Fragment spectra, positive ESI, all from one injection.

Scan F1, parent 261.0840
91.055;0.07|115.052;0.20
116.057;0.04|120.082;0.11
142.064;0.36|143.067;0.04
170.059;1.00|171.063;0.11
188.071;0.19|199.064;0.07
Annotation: Tentatively O=C(O)C1Cc2c([nH]c3ccccc23)C(C(=O)O)N1 (C13H12N2O4, [M+H]+). Observed at 3.0 min.
Peak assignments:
91.055 C7H7+
120.082 C8H10N+
142.064 C10H8N+
170.059 C11H8NO+ (C2H5NO3 lost)
188.071 C11H10NO2+ (C2H3NO2 lost)
Ranked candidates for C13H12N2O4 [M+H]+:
0.58 O=C(O)C1Cc2c([nH]c3ccccc23)C(C(=O)O)N1
0.42 none of these

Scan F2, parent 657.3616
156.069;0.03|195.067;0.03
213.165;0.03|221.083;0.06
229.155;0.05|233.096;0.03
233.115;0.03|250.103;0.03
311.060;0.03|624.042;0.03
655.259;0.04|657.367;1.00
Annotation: Likely HO-PEG14-OH, OCCOCCOCCOCCOCCOCCOCCOCCOCCOCCOCCOCCOCCOCCO (C28H58O15, [M+Na]+). Likely class: Organooxygen compounds. Another ion of the same compound would help confirm this. Observed at 3.7 min.
Peak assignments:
213.165 C16H21+
221.083 C12H13O4+
233.096 C17H13O+
657.367 C28H58NaO15+ (precursor)

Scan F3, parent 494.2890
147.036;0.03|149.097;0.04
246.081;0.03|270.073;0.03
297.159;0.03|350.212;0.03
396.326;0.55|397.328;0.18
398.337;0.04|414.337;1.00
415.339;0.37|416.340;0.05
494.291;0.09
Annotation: Tentative composition C27H44NO5S+. This scan alone may not settle the call. Observed at 4.5 min.
Peak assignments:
149.097 C10H13O+
396.326 C27H42NO+ (H2O4S lost)
398.337 C27H44NO+ (O4S lost)
414.337 C27H44NO2+ (SO3 lost)
494.291 C27H44NO5S+ (precursor)

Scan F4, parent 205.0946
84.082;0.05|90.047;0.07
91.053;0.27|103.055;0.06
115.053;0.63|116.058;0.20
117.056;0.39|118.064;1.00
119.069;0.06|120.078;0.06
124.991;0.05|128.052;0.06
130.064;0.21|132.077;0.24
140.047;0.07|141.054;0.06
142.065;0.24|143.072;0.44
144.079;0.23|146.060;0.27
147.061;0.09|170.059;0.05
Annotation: Tentatively Tryptophan, NC(Cc1c[nH]c2ccccc12)C(=O)O (C11H12N2O2, [M+H]+). Observed at 2.5 min.
Peak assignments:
84.082 C5H10N+
91.053 C7H7+
103.055 C8H7+
115.053 C9H7+ (C2H6N2O2 lost)
118.064 C8H8N+ (C3H5NO2 lost)
130.064 C9H8N+ (C2H5NO2 lost)
142.065 C10H8N+ (CH5NO2 lost)
146.060 C9H8NO+ (C2H5NO lost)
170.059 C11H8NO+ (H2O + NH3 lost)
Ranked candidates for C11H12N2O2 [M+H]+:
0.51 Tryptophan, NC(Cc1c[nH]c2ccccc12)C(=O)O
0.49 none of these

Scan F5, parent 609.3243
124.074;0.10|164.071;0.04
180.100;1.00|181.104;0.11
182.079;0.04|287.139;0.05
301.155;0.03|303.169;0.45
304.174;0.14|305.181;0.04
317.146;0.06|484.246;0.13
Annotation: Ion C33H45N4O7+, likely [M+H]+ of C33H44N4O7; structure open. Likely class: Tetrapyrroles and derivatives. Observed at 4.8 min.
Peak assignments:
164.071 C9H10NO2+
287.139 C16H19N2O3+
Ranked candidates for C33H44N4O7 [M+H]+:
0.30 CCC1=C(C)C(Cc2[nH]c(Cc3[nH]c(CC4NC(=O)C(C)=C4CCO)c(C)c3CCC(=O)O)c(CCC(=O)O)c2C)NC1=O
0.04 CC=C1C(=O)NC(Cc2[nH]c(Cc3[nH]c(=CC4NC(=O)C(C)C4CC)c(=CO)c3CCC(=O)O)c(CCC(=O)O)c2C)C1C
0.04 CCC1C(=O)NC(Cc2[nH]c(Cc3[nH]c(C=C4NC(=O)C(C)C4CC)c(C)c3CCC(=O)O)c(CCC(=O)O)c2C)C1=CO
0.62 none of these

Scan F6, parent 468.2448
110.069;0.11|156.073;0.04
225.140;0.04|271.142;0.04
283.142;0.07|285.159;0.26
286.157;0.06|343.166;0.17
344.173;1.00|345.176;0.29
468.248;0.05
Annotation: Tentative composition C33H30N3+. Possibly formed in the source. Some main peaks are unassigned, so the spectrum may be mixed. Observed at 4.2 min.

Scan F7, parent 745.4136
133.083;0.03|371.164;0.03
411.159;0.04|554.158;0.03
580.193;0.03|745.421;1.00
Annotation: Tentative composition C32H66NaO17+. Another ion of the same compound would help confirm this. Observed at 3.8 min.

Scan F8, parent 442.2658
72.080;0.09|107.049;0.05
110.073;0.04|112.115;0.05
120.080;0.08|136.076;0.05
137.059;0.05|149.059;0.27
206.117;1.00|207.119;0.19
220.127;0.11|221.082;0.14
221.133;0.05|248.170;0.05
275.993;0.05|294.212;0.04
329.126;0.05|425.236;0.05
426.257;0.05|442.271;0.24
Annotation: Ion C25H36N3O4+, likely [M+H]+ of C25H35N3O4; structure open. Likely class: Phenols. Observed at 3.7 min.
Peak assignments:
72.080 C4H10N+
107.049 C7H7O+
120.080 C8H10N+
136.076 C8H10NO+
137.059 C8H9O2+
149.059 C9H9O2+
206.117 C12H16NO2+
220.127 C8H18N3O4+
221.082 C12H13O4+
442.271 C25H36N3O4+ (precursor)
Ranked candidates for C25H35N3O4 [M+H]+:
0.09 O=C(CCc1ccc(O)cc1)NCCCCNCCCNC(=O)CCc1ccc(O)cc1 (in silico)
0.08 NCCCCN(CCCNC(=O)CCc1ccc(O)cc1)C(=O)CCc1ccc(O)cc1 (in silico)
0.83 none of these

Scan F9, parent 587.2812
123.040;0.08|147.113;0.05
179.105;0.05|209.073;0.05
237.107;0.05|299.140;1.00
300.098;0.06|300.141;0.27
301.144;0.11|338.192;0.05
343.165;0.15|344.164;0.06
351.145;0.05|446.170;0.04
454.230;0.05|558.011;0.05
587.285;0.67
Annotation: Tentative composition C33H39N4O6+. This scan alone may not settle the call. Observed at 5.3 min.
Peak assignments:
123.040 C2H7N2O4+
147.113 C6H15N2O2+
209.073 C13H9N2O+
237.107 C8H17N2O6+
338.192 C25H24N+
587.285 C33H39N4O6+ (precursor)
Ranked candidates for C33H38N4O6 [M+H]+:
0.18 CC=C1C(=Cc2[nH]c(C=c3[nH]c(=CC4=NC(=O)C(CC)=C4C)c(C)c3CCC(=O)O)c(CCC(=O)O)c2C)N=C(O)C1C
0.06 CCC1=C(C)C(C=c2[nH]c(=Cc3[nH]c(C=C4NC(=O)C(C)=C4CC)c(C)c3CCC(=O)O)c(CCC(=O)O)c2C)=NC1=O
0.76 none of these

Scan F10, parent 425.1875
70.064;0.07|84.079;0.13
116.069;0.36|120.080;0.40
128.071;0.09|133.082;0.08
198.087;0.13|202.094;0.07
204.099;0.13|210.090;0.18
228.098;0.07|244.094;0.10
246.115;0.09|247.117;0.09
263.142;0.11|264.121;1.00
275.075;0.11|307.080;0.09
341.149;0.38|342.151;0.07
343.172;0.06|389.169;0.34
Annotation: Tentative composition C20H29N2O8+. Observed at 3.1 min.
Peak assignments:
70.064 C4H8N+
116.069 C5H10NO2+
120.080 C8H10N+
128.071 C6H10NO2+
210.090 C14H12NO+
247.117 C11H19O6+
264.121 C14H18NO4+
275.075 C11H15O8+
307.080 C15H15O7+
341.149 C19H21N2O4+ (CH8O4 lost)
343.172 C17H27O7+ (C3H2N2O lost)
389.169 C20H25N2O6+ (2 H2O lost)
Ranked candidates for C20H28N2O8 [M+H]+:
0.17 O=C(CNC(Cc1ccccc1)C(=O)N1CCCC1C(=O)O)C(O)C(O)C(O)CO (in silico)
0.83 none of these

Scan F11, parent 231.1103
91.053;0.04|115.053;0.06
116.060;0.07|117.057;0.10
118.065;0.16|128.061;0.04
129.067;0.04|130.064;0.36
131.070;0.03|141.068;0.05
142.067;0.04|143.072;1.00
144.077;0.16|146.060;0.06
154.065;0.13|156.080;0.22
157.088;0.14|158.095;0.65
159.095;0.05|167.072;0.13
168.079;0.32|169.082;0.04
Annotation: Likely Tetrahydroharman-3-carboxylic acid, CC1NC(C(=O)O)Cc2c1[nH]c1ccccc21 (C13H14N2O2, [M+H]+). Likely class: Harmala alkaloids. Observed at 3.0 min.
Peak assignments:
115.053 C9H7+
118.065 C8H8N+
129.067 C5H9N2O2+
130.064 C9H8N+ indolylmethyl (quinolinium)
141.068 C6H9N2O2+ (C7H6 lost)
146.060 C9H8NO+ (C4H7NO lost)
154.065 C11H8N+ (C2H7NO2 lost)
156.080 C11H10N+ (C2H5NO2 lost)
158.095 C11H12N+ (C2H3NO2 lost)
168.079 C12H10N+ (CH5NO2 lost)
Ranked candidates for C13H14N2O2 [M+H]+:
0.72 Tetrahydroharman-3-carboxylic acid, CC1NC(C(=O)O)Cc2c1[nH]c1ccccc21
0.04 CC1c2c([nH]c3ccccc23)CNC1C(=O)O
0.24 none of these

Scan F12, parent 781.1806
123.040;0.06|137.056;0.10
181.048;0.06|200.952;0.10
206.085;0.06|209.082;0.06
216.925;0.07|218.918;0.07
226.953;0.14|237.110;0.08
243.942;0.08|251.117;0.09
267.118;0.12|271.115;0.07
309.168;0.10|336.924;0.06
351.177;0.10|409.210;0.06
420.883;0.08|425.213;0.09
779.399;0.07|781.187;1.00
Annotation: Reads as siloxane background ion. This scan alone may not settle the call. Observed at 10.7 min.

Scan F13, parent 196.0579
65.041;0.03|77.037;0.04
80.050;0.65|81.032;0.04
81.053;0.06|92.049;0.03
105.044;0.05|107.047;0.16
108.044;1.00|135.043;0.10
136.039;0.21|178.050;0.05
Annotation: Likely N-Acetyl Mesalazine, CC(=O)Nc1ccc(O)c(C(=O)O)c1 (C9H9NO4, [M+H]+). Likely class: Benzene and substituted derivatives. Observed at 2.9 min.
Peak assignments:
80.050 C5H6N+
81.032 C5H5O+
108.044 C6H6NO+ (C3H4O3 lost)
135.043 C8H7O2+ (CH3NO2 lost)
136.039 C7H6NO2+ (C2H4O2 lost)
178.050 C9H8NO3+ (H2O lost)
Ranked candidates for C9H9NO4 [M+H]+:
0.87 N-Acetyl Mesalazine, CC(=O)Nc1ccc(O)c(C(=O)O)c1
0.13 none of these

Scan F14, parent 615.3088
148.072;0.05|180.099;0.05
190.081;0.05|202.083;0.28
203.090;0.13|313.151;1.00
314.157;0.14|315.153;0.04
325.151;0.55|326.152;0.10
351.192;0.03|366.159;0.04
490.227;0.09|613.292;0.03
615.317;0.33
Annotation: Likely Urobilinogen, CCC1=C(C)C(Cc2[nH]c(Cc3[nH]c(CC4NC(=O)C(C)=C4CC)c(C)c3CCC(=O)O)c(CCC(=O)O)c2C)NC1=O (C33H44N4O6, [M+Na]+). Likely class: Tetrapyrroles and derivatives. Observed at 5.6 min.
Ranked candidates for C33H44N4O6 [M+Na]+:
0.71 Urobilinogen, CCC1=C(C)C(Cc2[nH]c(Cc3[nH]c(CC4NC(=O)C(C)=C4CC)c(C)c3CCC(=O)O)c(CCC(=O)O)c2C)NC1=O
0.08 CCC1=C(C)C(Cc2[nH]c(Cc3[nH]c(CC4NC(=O)C(CC)=C4C)c(C)c3CCC(=O)O)c(CCC(=O)O)c2C)NC1=O
0.21 none of these

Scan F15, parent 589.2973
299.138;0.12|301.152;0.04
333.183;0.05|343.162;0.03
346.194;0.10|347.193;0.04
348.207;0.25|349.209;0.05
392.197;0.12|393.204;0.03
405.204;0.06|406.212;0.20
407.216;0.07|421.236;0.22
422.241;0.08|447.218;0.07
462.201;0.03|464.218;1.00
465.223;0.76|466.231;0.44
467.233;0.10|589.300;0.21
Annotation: Ion C33H41N4O6+, likely [M+H]+ of C33H40N4O6; structure open. Likely class: Tetrapyrroles and derivatives. Observed at 4.8 min.
Peak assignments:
348.207 C22H26N3O+
465.223 C28H33O6+
466.231 C26H32N3O5+
589.300 C33H41N4O6+ (precursor)
Ranked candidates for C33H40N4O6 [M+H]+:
0.13 CC=C1C(=CC2=NC(=Cc3[nH]c(CC4NC(=O)C(CC)=C4C)c(C)c3CCC(=O)O)C(CCC(=O)O)=C2C)NC(=O)C1C (in silico)
0.87 none of these

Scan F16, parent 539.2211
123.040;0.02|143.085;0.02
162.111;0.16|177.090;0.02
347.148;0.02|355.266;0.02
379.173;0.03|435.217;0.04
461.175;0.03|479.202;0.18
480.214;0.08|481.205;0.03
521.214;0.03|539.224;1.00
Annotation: Ion C28H36NaO9+, likely [M+Na]+ of C28H36O9; structure open. Another ion of the same compound would help confirm this. Observed at 5.2 min.
Peak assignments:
123.040 C5H8NaO2+
355.266 C24H35O2+
461.175 C22H30NaO9+ (C6H6 lost)
479.202 C26H32NaO7+ (C2H4O2 lost)
521.214 C28H34NaO8+ (H2O lost)
539.224 C28H36NaO9+ (precursor)

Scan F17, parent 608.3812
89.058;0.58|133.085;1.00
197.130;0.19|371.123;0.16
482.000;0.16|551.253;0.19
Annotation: Likely HO-PEG13-OH, OCCOCCOCCOCCOCCOCCOCCOCCOCCOCCOCCOCCOCCO (C26H54O14, [M+NH4]+). Observed at 3.6 min.
Peak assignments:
89.058 C4H9O2+
133.085 C6H13O3+
Ranked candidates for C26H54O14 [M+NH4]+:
0.82 HO-PEG13-OH, OCCOCCOCCOCCOCCOCCOCCOCCOCCOCCOCCOCCOCCO
0.18 none of these

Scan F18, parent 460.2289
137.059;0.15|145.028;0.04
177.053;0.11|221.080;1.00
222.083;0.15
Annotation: Tentative composition C25H34NO7+. Observed at 3.9 min.
Peak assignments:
137.059 C8H9O2+
145.028 C9H5O2+
177.053 C10H9O3+
221.080 C12H13O4+
Ranked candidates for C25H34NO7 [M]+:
0.11 COc1cc(CC(CO)Oc2ccc(C=CC(=O)OCC[N+](C)(C)C)cc2OC)ccc1O (in silico)
0.89 none of these

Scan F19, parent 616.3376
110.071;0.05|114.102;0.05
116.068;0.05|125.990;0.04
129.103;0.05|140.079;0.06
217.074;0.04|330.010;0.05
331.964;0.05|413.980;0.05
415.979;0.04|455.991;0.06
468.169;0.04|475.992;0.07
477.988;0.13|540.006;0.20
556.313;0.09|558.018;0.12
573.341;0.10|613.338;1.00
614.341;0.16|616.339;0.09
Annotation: Tentative composition C27H47N6O10+. What was isolated is the M+1 isotope of that ion. Observed at 3.6 min.

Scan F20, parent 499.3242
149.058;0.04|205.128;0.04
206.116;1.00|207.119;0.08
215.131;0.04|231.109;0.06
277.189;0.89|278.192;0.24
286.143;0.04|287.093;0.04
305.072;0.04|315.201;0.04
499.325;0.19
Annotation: Tentatively O=C(CCc1ccccc1O)NCCCNCCCCNCCCNC(=O)CCc1ccccc1O or a related isomer (C28H42N4O4, [M+H]+). Likely class: Phenols. Observed at 3.2 min.
Peak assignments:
205.128 C7H17N4O3+
231.109 C8H15N4O4+
499.325 C28H43N4O4+ (precursor)
Ranked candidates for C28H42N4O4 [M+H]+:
0.41 O=C(CCc1ccccc1O)NCCCNCCCCNCCCNC(=O)CCc1ccccc1O
0.27 O=C(CCc1ccc(O)cc1)NCCCNCCCCNCCCNC(=O)CCc1ccc(O)cc1
0.32 none of these

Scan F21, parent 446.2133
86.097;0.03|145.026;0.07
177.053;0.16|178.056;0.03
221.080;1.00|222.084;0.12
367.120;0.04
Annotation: Tentative composition C24H32NO7+. Observed at 3.6 min.
Peak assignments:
177.053 C10H9O3+
221.080 C12H13O4+

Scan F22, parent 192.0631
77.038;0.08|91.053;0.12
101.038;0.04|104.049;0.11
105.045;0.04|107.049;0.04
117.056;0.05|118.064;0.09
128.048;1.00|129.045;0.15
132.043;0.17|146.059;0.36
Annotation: Likely (2-oxo-2,3-dihydro-1H-indol-3-yl)acetic acid, O=C(O)CC1C(O)=Nc2ccccc21 (C10H9NO3, [M+H]+). Likely class: Indoles and derivatives. Observed at 3.3 min.
Peak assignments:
77.038 C6H5+ phenyl
91.053 C7H7+ benzyl/tropylium
104.049 C7H6N+ (C3H4O3 lost)
118.064 C8H8N+ (C2H2O3 lost)
128.048 C9H6N+ (CH2O2 + H2O lost)
132.043 C8H6NO+ (C2H4O2 lost)
146.059 C9H8NO+ (CH2O2 lost)
Ranked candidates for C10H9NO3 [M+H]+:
0.85 (2-oxo-2,3-dihydro-1H-indol-3-yl)acetic acid, O=C(O)CC1C(O)=Nc2ccccc21
0.15 none of these

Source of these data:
Species: Homo sapiens
Acquired on: maXis
Study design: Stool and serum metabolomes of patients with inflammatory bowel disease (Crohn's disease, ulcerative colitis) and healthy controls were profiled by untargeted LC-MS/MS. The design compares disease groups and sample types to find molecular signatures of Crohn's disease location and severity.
Clinical group: inflammatory bowel disease
Material: feces
Data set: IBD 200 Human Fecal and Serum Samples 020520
